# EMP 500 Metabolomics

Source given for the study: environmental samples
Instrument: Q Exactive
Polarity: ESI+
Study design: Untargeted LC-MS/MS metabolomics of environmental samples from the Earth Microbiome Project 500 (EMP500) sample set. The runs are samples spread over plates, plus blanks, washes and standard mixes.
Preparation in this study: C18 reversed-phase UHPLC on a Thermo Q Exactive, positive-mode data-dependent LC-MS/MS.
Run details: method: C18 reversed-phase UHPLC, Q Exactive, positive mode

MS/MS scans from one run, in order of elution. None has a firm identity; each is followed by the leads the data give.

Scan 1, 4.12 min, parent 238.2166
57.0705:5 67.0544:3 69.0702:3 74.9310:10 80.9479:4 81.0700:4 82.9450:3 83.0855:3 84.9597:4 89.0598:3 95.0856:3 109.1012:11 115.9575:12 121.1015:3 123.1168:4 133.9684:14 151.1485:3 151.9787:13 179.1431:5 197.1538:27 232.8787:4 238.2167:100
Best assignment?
Composition C15H28NO+; not identified further. A better scan would help confirm this.

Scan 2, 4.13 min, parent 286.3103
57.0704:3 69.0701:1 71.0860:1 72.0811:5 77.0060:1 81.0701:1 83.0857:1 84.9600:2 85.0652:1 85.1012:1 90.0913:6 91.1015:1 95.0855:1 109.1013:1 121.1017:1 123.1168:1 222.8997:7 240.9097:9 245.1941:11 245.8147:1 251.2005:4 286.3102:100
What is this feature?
Tentative composition C18H40NO+. A better scan would help confirm this.

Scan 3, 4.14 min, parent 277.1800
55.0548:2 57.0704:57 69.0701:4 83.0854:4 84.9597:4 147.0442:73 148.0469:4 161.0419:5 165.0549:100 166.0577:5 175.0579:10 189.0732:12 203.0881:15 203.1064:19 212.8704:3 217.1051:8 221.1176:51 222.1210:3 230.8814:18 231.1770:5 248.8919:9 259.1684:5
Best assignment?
[M+H]+ of C17H24O3; best candidate, uncertain: 3,5-Di-tert-butyl-4-hydroxycinnamic acid, (E)-, CC(C)(C)c1cc(C=CC(=O)O)cc(C(C)(C)C)c1O.
Ranked candidates for C17H24O3 [M+H]+: 3,5-Di-tert-butyl-4-hydroxycinnamic acid, (E)-, CC(C)(C)c1cc(C=CC(=O)O)cc(C(C)(C)C)c1O 69%; 6,8-ditert-butyl-2-hydroxy-2,3-dihydrochromen-4-one, CC(C)(C)c1cc2c(c(C(C)(C)C)c1)OC(O)CC2=O 4%; something else 27%
Peak formulas, by exact mass: 57.0704 C4H9+; 147.0442 C9H7O2+; 165.0549 C9H9O3+; 203.1064 C13H15O2+ loss of C4H10O; 221.1176 C13H17O3+ loss of C4H8; 259.1684 C17H23O2+ loss of H2O

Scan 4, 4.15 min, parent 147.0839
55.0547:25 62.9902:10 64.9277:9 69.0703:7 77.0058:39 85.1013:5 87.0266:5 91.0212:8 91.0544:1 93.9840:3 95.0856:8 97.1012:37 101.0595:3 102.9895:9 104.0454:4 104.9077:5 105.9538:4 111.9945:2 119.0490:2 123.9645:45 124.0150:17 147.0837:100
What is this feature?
C7H15OS+; most likely C7H14OS as [M+H]+. No structure assigned.
Peak formulas, by exact mass: 55.0547 C4H7+ loss of C3H8OS; 62.9902 CH3OS+ loss of C6H12; 69.0703 C5H9+ loss of C2H6OS; 77.0058 C2H5OS+ loss of C5H10; 85.1013 C6H13+ loss of CH2OS; 87.0266 C4H7S+ loss of C3H8O; 91.0212 C3H7OS+ loss of C4H8; 95.0856 C7H11+ loss of H4OS; 97.1012 C7H13+ loss of H2OS; 147.0837 C7H15OS+ precursor

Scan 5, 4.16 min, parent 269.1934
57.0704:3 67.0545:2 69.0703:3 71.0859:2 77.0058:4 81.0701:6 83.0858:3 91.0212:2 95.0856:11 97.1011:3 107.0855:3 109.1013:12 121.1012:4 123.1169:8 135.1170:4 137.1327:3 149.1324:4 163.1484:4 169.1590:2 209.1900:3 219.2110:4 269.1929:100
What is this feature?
Ranked ion formulas (unconfirmed): C16H29OS+, score 0.49. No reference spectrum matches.

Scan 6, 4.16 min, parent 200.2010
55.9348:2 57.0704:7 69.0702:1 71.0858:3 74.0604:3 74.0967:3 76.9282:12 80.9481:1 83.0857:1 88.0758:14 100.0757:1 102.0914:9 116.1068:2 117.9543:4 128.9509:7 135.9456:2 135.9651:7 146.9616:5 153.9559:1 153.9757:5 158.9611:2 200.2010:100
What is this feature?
[M+H]+ of C12H25NO; a weak lead is Dodecanamide, CCCCCCCCCCCC(N)=O or something close to it.

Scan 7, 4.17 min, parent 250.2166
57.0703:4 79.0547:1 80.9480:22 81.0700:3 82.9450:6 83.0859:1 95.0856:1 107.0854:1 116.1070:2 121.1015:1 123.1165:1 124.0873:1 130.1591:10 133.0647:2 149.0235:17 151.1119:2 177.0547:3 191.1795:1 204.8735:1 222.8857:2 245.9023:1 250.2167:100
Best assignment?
Tentative composition C16H28NO+. Another ion of the same compound would help confirm this.

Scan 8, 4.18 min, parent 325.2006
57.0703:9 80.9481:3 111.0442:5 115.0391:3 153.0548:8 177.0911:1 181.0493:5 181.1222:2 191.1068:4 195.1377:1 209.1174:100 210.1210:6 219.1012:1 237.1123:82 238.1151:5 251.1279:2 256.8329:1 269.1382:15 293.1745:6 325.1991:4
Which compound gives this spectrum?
C18H29O5+; most likely C18H28O5 as [M+H]+. No structure assigned.
Peak formulas, by exact mass: 57.0703 C4H9+; 111.0442 C6H7O2+; 153.0548 C8H9O3+; 181.0493 C9H9O4+; 191.1068 C12H15O2+; 209.1174 C12H17O3+; 237.1123 C13H17O4+ loss of C5H12O; 269.1382 C14H21O5+ loss of C4H8; 293.1745 C17H25O4+ loss of CH4O; 325.1991 C18H29O5+ precursor
